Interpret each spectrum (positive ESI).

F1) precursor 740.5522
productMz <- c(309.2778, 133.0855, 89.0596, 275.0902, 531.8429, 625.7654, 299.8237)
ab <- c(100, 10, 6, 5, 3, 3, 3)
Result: By mass alone: 133.0855 C6H13O3+, 89.0596 C4H9O2+. No formula scored well. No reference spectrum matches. RT = 10.9 min

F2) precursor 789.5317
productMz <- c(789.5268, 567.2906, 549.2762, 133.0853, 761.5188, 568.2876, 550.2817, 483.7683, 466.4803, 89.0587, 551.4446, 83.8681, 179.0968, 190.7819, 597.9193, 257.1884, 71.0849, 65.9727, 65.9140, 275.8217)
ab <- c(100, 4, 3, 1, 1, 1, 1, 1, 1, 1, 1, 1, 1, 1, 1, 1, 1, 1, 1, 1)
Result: By mass alone: 133.0853 C6H13O3+, 89.0587 C4H9O2+, 71.0849 C5H11+. Possible markers: 133.0853 (polyethylene glycol unit), 89.0587 (polyethylene glycol unit). No formula scored well. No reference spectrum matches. RT = 11.7 min

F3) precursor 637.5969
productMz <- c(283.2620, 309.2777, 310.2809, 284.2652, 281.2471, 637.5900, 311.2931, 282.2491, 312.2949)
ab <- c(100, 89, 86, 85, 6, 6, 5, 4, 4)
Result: Tentative composition C40H78NO4+. The selected precursor is its M+1 isotope peak. Confidence 0.56. RT = 12.6 min

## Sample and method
Source given for the study: environmental samples
Mass spectrometer: LTQ Orbitrap Elite
Study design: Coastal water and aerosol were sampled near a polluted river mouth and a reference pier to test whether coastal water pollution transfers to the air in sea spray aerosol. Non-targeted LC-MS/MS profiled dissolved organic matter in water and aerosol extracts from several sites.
This injection: material: seawater or river water; setting: river water (Tijuana River); latitude and longitude as deposited: 32.55 N, 117.08 W; method: LC-MS/MS positive mode, LTQ Orbitrap Elite; extract: PPL solid-phase extraction; site: Tijuana River
Study: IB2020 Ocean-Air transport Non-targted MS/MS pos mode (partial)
